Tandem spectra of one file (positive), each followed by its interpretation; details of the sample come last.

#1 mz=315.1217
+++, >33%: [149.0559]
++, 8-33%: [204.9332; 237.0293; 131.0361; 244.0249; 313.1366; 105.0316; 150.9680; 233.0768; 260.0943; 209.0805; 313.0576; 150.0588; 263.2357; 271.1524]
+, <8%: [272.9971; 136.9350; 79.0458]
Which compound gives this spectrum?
Ion formula probably C18H19O5+. A better scan would help confirm this. Much of the strong signal is not assigned to this ion. Elutes at 3.3 min.

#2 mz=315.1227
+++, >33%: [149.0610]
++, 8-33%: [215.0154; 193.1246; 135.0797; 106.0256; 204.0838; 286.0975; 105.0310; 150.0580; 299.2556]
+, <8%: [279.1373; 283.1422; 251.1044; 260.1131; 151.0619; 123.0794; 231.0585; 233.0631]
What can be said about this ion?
Ion formula probably C18H19O5+. Elutes at 3.2 min.

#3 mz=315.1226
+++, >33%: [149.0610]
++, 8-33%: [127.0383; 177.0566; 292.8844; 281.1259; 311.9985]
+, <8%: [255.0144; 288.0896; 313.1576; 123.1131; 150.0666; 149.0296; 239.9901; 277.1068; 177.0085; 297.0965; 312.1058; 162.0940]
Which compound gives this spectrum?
Ion formula probably C18H19O5+. Elutes at 3.4 min.

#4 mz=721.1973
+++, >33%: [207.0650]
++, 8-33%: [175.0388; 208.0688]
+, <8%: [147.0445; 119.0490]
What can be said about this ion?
Ion formula probably C33H37O18+. Elutes at 3.6 min.
Fragment ions: m/z 147.0445 C9H7O2+; m/z 175.0388 C10H7O3+; m/z 207.0650 C11H11O4+

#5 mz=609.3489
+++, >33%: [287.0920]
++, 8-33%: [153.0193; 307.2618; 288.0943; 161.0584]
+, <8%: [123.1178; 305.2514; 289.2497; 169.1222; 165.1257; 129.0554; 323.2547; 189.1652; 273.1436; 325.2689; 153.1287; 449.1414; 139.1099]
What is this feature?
Ion formula probably C29H53O13+. Another ion of the same compound would help confirm this. Elutes at 3.6 min.
Fragment ions: m/z 123.1178 C9H15+; m/z 129.0554 C6H9O3+; m/z 153.0193 C7H5O4+; m/z 161.0584 C10H9O2+; m/z 165.1257 C11H17O+; m/z 169.1222 C10H17O2+; m/z 287.0920 C16H15O5+; m/z 289.2497 C20H33O+; m/z 307.2618 C20H35O2+

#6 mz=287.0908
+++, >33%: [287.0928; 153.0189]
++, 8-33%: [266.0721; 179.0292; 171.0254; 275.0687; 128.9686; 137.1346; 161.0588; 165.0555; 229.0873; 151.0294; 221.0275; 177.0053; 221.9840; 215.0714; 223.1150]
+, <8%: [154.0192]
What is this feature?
Ion C16H15O5+, likely [M+H]+ of C16H14O5; structure open. Elutes at 3.6 min.

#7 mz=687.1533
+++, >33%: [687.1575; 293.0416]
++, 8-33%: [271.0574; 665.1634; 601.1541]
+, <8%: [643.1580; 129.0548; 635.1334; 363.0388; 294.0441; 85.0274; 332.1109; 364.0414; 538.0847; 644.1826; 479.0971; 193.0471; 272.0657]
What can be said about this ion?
Ion formula probably C30H32NaO17+. Elutes at 3.2 min.
Fragment ions: m/z 85.0274 C4H5O2+; m/z 129.0548 C6H9O3+; m/z 193.0471 C8H10NaO4+; m/z 643.1580 C29H32NaO15+ (loss of CO2); m/z 687.1575 C30H32NaO17+ precursor

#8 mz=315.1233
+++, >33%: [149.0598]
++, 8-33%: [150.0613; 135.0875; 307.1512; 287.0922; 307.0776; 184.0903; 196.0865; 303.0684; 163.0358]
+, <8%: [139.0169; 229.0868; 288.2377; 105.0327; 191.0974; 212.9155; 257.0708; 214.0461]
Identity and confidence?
[M+H]+ of C18H18O5; best candidate, uncertain: Diethylene glycol dibenzoate, O=C(OCCOCCOC(=O)c1ccccc1)c1ccccc1. Elutes at 3.8 min.
Fragment ions: m/z 105.0327 C7H5O+; m/z 149.0598 C9H9O2+; m/z 229.0868 C14H13O3+ (loss of C4H6O2); m/z 287.0922 C16H15O5+ (loss of C2H4)
Structure candidates for C18H18O5 [M+H]+, most likely first: 0.56 Diethylene glycol dibenzoate, O=C(OCCOCCOC(=O)c1ccccc1)c1ccccc1; 0.44 none of these

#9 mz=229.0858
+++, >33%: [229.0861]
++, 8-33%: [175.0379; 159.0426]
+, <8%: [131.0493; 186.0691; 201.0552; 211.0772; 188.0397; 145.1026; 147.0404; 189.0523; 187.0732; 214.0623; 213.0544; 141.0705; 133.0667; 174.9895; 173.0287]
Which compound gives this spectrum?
Ion C14H13O3+, likely [M+H]+ of C14H12O3; structure open. A better scan would help confirm this. Elutes at 3.2 min.
Fragment ions: m/z 131.0493 C9H7O+ (loss of C5H6O2); m/z 141.0705 C11H9+ (loss of C3H4O3); m/z 159.0426 C10H7O2+ (loss of C4H6O); m/z 175.0379 C10H7O3+ (loss of C4H6); m/z 201.0552 C12H9O3+ (loss of C2H4); m/z 213.0544 C13H9O3+ (loss of CH4); m/z 229.0861 C14H13O3+ precursor
Structure candidates for C14H12O3 [M+H]+, most likely first: 0.17 Seselin, CC1(C)C=Cc2c(ccc3ccc(=O)oc23)O1; 0.10 Xanthyletin, CC1(C)C=Cc2cc3ccc(=O)oc3cc2O1; 0.73 none of these

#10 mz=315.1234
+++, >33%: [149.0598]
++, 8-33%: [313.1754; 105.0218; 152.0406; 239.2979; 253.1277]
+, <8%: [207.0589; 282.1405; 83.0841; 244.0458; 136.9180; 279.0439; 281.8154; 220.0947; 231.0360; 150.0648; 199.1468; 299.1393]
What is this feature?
Tentatively Diethylene glycol dibenzoate, O=C(OCCOCCOC(=O)c1ccccc1)c1ccccc1 or a related isomer (C18H18O5, [M+H]+). A better scan would help confirm this. Elutes at 3.8 min.
Fragment ions: m/z 83.0841 C6H11+; m/z 149.0598 C9H9O2+; m/z 199.1468 C15H19+
Structure candidates for C18H18O5 [M+H]+, most likely first: 0.31 Diethylene glycol dibenzoate, O=C(OCCOCCOC(=O)c1ccccc1)c1ccccc1; 0.69 none of these

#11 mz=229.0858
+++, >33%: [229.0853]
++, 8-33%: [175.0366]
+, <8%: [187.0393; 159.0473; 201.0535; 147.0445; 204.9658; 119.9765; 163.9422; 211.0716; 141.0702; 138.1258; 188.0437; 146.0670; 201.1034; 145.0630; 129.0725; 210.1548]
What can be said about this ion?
Ion C14H13O3+, likely [M+H]+ of C14H12O3; structure open. Elutes at 3.8 min.

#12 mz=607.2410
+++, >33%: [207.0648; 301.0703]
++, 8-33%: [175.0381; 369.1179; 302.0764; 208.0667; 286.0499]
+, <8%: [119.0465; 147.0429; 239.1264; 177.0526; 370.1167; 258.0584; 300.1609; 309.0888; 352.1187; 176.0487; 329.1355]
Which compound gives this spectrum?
Ion C30H39O13+, likely [M+H]+ of C30H38O13; structure open. Elutes at 3.4 min.
Fragment ions: m/z 147.0429 C9H7O2+; m/z 175.0381 C10H7O3+; m/z 207.0648 C11H11O4+; m/z 301.0703 C16H13O6+; m/z 369.1179 C17H21O9+

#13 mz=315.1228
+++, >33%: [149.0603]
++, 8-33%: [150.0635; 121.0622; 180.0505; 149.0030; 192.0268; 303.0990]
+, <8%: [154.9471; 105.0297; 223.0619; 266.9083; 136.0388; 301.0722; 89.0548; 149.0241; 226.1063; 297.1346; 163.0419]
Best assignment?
[M+H]+ of C18H18O5; best candidate, uncertain: Diethylene glycol dibenzoate, O=C(OCCOCCOC(=O)c1ccccc1)c1ccccc1. A better scan would help confirm this. Elutes at 3.3 min.
Fragment ions: m/z 149.0241 C8H5O3+; m/z 149.0603 C9H9O2+
Structure candidates for C18H18O5 [M+H]+, most likely first: 0.53 Diethylene glycol dibenzoate, O=C(OCCOCCOC(=O)c1ccccc1)c1ccccc1; 0.47 none of these

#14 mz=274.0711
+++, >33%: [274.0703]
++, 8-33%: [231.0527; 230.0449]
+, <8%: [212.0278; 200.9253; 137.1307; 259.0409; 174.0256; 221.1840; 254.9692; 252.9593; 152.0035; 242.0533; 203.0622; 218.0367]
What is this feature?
Ion formula probably C14H12NO5+. Elutes at 3.6 min.
Fragment ions: m/z 230.0449 C12H8NO4+ (loss of C2H4O); m/z 274.0703 C14H12NO5+ precursor
Structure candidates for C14H11NO5 [M+H]+, most likely first: 0.04 1,6,8-trihydroxy-2-methoxy-10H-acridin-9-one, COc1ccc2[nH]c3cc(O)cc(O)c3c(=O)c2c1O; 0.04 COc1c(N)c(C)c2c3c(C)c(c(=O)oc13)C(=O)C2=O; 0.03 COc1cc(O)c2c(=O)c3c(O)cc(O)cc3[nH]c2c1 (in silico); 0.89 none of these

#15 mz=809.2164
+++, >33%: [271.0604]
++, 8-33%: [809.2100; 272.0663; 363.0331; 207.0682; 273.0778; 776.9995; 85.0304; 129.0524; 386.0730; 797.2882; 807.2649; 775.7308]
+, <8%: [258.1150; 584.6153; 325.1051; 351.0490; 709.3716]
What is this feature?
Ion formula probably C36H41O21+. A better scan would help confirm this. Elutes at 3.5 min.
Fragment ions: m/z 271.0604 C15H11O5+; m/z 273.0778 C15H13O5+; m/z 325.1051 C19H17O5+; m/z 351.0490 C19H11O7+; m/z 363.0331 C16H11O10+; m/z 809.2100 C36H41O21+ precursor

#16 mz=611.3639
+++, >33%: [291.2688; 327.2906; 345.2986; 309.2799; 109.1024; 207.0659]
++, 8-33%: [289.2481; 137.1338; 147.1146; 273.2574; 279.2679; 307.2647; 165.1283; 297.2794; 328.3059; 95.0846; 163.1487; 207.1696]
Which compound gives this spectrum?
Fragments with one fitting formula: 165.1283 C11H17O+, 163.1487 C12H19+, 109.1024 C8H13+. Elutes at 3.4 min.

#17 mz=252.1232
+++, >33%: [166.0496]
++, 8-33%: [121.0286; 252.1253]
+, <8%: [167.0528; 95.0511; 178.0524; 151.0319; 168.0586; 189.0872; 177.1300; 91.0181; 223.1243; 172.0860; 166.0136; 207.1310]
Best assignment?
Ranked ion formulas (unconfirmed): C13H18NO4+, score 0.76. Top candidate: [M+H]+ of C13H17NO4. Under C13H18NO4+: fragments: 166.0496 C8H8NO3+, 121.0286 C7H5O2+. Elutes at 3.5 min.

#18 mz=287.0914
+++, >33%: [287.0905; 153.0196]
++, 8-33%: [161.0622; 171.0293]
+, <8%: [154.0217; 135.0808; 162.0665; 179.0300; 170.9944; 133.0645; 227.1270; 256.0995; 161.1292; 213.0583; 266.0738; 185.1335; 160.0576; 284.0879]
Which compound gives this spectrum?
The ion is C16H15O5+. A better scan would help confirm this. Elutes at 3.6 min.

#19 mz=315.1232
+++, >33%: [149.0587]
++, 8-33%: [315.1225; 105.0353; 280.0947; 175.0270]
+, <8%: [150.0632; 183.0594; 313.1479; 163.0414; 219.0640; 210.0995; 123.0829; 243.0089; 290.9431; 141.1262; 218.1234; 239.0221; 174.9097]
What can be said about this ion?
[M+H]+ of C18H18O5; best candidate, uncertain: Diethylene glycol dibenzoate, O=C(OCCOCCOC(=O)c1ccccc1)c1ccccc1. Elutes at 3.5 min.
Fragment ions: m/z 149.0587 C9H9O2+; m/z 219.0640 C12H11O4+ (loss of C6H8O); m/z 315.1225 C18H19O5+ precursor
Structure candidates for C18H18O5 [M+H]+, most likely first: 0.56 Diethylene glycol dibenzoate, O=C(OCCOCCOC(=O)c1ccccc1)c1ccccc1; 0.44 none of these

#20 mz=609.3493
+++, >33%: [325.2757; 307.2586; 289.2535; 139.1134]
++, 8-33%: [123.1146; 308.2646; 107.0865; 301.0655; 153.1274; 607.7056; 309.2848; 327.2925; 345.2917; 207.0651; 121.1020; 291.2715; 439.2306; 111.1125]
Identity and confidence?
Fragments with one fitting formula: 121.1020 C9H13+, 107.0865 C8H11+. Elutes at 3.5 min.

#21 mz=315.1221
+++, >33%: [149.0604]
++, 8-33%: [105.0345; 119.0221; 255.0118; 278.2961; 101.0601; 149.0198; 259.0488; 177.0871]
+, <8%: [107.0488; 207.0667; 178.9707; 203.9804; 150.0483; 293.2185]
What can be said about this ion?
[M+H]+ of C18H18O5; best candidate, uncertain: Diethylene glycol dibenzoate, O=C(OCCOCCOC(=O)c1ccccc1)c1ccccc1. Elutes at 3.4 min.
Fragment ions: m/z 101.0601 C5H9O2+; m/z 105.0345 C7H5O+; m/z 107.0488 C7H7O+; m/z 149.0604 C9H9O2+; m/z 207.0667 C11H11O4+
Structure candidates for C18H18O5 [M+H]+, most likely first: 0.56 Diethylene glycol dibenzoate, O=C(OCCOCCOC(=O)c1ccccc1)c1ccccc1; 0.44 none of these

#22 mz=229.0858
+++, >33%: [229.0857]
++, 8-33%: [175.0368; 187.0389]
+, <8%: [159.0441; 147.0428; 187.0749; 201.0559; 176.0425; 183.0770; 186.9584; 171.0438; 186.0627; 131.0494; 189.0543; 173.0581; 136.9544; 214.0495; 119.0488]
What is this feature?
Ion C14H13O3+, likely [M+H]+ of C14H12O3; structure open. Elutes at 3.8 min.
Fragment ions: m/z 119.0488 C8H7O+; m/z 131.0494 C9H7O+ (loss of C5H6O2); m/z 147.0428 C9H7O2+ (loss of C5H6O); m/z 159.0441 C10H7O2+ (loss of C4H6O); m/z 171.0438 C11H7O2+ (loss of C3H6O); m/z 173.0581 C11H9O2+ (loss of C3H4O); m/z 187.0389 C11H7O3+ (loss of C3H6); m/z 187.0749 C12H11O2+ (loss of C2H2O); m/z 189.0543 C11H9O3+ (loss of C3H4); m/z 201.0559 C12H9O3+ (loss of C2H4); m/z 229.0857 C14H13O3+ precursor
Structure candidates for C14H12O3 [M+H]+, most likely first: 0.19 Seselin, CC1(C)C=Cc2c(ccc3ccc(=O)oc23)O1; 0.11 Xanthyletin, CC1(C)C=Cc2cc3ccc(=O)oc3cc2O1; 0.70 none of these

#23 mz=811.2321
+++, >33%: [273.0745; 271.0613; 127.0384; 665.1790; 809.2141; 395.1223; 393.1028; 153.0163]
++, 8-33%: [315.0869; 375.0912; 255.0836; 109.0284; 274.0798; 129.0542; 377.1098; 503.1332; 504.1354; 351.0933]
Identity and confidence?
Ion C36H43O21+, likely [M+H]+ of C36H42O21; structure open. A better scan would help confirm this. Elutes at 3.4 min.
Fragment ions: m/z 109.0284 C6H5O2+; m/z 127.0384 C6H7O3+; m/z 129.0542 C6H9O3+; m/z 255.0836 C12H15O6+; m/z 271.0613 C15H11O5+; m/z 273.0745 C15H13O5+; m/z 315.0869 C17H15O6+; m/z 351.0933 C13H19O11+; m/z 375.0912 C15H19O11+; m/z 377.1098 C15H21O11+; m/z 393.1028 C15H21O12+; m/z 665.1790 C34H33O14+

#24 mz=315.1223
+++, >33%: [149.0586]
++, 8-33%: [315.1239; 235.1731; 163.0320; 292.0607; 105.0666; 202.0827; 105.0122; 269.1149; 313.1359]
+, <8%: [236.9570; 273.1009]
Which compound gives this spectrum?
Ion formula probably C18H19O5+. Elutes at 3.7 min.
Fragment ions: m/z 149.0586 C9H9O2+; m/z 269.1149 C17H17O3+ (loss of CH2O2); m/z 315.1239 C18H19O5+ precursor
Structure candidates for C18H18O5 [M+H]+, most likely first: 0.14 Diethylene glycol dibenzoate, O=C(OCCOCCOC(=O)c1ccccc1)c1ccccc1; 0.86 none of these

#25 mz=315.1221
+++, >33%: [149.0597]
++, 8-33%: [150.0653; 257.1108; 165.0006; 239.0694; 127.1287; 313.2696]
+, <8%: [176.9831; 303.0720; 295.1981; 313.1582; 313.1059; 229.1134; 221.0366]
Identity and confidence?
Tentatively Diethylene glycol dibenzoate, O=C(OCCOCCOC(=O)c1ccccc1)c1ccccc1 or a related isomer (C18H18O5, [M+H]+). A better scan would help confirm this. Elutes at 3.8 min.
Fragment ions: m/z 149.0597 C9H9O2+; m/z 239.0694 C15H11O3+ (loss of C3H8O2)
Structure candidates for C18H18O5 [M+H]+, most likely first: 0.35 Diethylene glycol dibenzoate, O=C(OCCOCCOC(=O)c1ccccc1)c1ccccc1; 0.65 none of these

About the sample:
Species: Citrus sinensis
Instrument: maXis 4G
Preparation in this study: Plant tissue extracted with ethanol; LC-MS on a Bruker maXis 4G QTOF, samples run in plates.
Material: Leaf
Strain: Ruby Red
Genotype: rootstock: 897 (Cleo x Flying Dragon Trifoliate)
Hlb disease rating: 1
Health: Unclassified
Data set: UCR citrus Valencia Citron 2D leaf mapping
